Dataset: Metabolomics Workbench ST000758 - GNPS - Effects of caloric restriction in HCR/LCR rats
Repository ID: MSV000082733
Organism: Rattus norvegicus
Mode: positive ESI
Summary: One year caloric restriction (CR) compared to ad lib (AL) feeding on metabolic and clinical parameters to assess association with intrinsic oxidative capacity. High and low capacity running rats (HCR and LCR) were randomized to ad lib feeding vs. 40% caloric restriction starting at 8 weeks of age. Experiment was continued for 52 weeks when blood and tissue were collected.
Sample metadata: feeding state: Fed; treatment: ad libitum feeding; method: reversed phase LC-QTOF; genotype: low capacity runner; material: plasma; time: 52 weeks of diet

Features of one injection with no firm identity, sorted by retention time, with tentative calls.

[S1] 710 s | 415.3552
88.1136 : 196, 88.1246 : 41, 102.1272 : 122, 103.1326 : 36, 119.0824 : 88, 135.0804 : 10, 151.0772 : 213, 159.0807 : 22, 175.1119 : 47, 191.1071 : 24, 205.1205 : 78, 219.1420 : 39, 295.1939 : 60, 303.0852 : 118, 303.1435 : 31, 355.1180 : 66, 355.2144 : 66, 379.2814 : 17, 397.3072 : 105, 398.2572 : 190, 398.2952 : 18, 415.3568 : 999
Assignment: Best ion formula, uncertain: C28H47O2+. A better scan would help confirm this.

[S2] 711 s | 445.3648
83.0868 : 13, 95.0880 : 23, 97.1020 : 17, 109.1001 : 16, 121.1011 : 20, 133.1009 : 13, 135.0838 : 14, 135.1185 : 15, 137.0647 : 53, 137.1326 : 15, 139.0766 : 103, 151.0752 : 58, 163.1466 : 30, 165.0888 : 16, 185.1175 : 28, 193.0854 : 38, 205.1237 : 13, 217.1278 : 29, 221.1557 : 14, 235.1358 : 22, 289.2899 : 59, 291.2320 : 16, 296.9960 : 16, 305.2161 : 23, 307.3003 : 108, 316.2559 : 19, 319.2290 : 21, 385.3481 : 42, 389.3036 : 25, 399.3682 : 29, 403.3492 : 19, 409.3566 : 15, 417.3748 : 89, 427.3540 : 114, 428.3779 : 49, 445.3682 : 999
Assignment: Losses from the precursor: H2O to 427.3540, C4H8 to 389.3036. The ion is C29H49O3+.

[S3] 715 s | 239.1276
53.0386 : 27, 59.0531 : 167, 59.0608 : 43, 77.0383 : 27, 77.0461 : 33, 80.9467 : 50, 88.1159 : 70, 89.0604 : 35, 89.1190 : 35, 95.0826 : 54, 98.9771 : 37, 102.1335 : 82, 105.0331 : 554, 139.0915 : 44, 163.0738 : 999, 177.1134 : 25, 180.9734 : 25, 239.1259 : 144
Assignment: Best ion formula, uncertain: C13H19O4+. A better scan would help confirm this.

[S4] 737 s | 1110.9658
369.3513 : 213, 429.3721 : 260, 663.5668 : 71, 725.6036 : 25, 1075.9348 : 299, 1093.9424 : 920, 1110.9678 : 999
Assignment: Losses from the precursor: NH3 to 1093.9424, H2O + NH3 to 1075.9348. Best ion formula, uncertain: C68H129NNaO8+. This ion alone may not settle the call. Estimated probability 0.58.

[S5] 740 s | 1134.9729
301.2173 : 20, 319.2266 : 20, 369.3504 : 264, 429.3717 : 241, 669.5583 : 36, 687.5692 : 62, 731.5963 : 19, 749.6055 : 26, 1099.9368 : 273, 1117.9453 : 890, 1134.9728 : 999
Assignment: Losses from the precursor: NH3 to 1117.9453, H2O + NH3 to 1099.9368. Best ion formula, uncertain: C71H133KNO6+. This ion alone may not settle the call. Estimated probability 0.86.

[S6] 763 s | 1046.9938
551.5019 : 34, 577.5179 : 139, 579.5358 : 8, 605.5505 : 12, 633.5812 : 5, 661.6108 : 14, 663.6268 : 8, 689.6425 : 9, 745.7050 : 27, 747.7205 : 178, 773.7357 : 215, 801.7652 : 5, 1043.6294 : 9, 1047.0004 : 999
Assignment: Assigned ions: 773.7357 C51H97O4+, 747.7205 C49H95O4+. Ion C67H132NO6+, likely [M+NH4]+ of C67H128O6; structure open. Estimated probability 0.81.

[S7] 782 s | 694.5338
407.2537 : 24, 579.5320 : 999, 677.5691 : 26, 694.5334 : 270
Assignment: Best ion formula, uncertain: C37H77NO8P+. A better scan would help confirm this.

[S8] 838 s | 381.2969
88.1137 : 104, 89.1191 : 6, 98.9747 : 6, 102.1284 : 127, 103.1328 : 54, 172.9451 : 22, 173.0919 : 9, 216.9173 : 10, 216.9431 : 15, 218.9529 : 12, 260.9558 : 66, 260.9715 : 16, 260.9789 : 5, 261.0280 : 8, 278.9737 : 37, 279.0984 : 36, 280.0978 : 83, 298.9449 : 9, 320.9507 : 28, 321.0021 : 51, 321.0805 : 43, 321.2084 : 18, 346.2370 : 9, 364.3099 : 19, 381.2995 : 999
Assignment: Fragments with one fitting formula: 173.0919 C7H13N2O3+, 102.1284 C6H16N+.

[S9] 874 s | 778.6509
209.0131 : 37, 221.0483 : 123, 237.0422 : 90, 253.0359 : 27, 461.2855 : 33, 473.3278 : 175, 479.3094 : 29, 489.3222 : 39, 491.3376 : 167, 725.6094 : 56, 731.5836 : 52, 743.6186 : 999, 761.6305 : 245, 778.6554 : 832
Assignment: Losses from the precursor: NH3 to 761.6305, H2O + NH3 to 743.6186.

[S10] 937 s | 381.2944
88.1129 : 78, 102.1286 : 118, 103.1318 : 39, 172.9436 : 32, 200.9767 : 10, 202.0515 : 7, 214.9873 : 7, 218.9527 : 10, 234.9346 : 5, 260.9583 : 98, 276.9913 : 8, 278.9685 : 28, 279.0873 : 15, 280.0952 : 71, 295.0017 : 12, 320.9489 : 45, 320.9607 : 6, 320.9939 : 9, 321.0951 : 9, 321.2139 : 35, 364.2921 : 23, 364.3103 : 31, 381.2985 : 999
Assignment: Fragments with one fitting formula: 102.1286 C6H16N+, 88.1129 C5H14N+.

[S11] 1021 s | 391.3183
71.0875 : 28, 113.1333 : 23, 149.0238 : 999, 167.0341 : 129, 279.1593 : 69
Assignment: Best ion formula, uncertain: C25H43O3+. A better scan would help confirm this.

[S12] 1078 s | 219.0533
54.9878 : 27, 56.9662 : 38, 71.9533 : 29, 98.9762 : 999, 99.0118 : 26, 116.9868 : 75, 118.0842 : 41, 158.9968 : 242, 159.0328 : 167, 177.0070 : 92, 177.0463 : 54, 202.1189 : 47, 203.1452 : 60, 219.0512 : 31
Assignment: Likely metal adduct ion. Estimated probability 0.60.

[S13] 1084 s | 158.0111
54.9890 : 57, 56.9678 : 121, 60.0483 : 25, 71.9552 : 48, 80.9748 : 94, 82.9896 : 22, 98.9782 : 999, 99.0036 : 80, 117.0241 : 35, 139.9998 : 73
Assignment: Likely inorganic or metal-containing ion. Estimated probability 0.80.

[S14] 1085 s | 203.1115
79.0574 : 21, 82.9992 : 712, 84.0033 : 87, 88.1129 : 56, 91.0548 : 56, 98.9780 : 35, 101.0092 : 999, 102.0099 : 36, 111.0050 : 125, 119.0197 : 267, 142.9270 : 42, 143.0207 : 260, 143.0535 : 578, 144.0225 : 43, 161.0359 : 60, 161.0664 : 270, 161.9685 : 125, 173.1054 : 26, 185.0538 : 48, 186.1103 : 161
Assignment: Losses from the precursor: C3H6 to 161.0664.

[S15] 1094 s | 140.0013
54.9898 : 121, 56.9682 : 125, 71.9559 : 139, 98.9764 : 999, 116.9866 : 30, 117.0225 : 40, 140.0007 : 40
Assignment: Likely inorganic or metal-containing ion. Estimated probability 0.80.
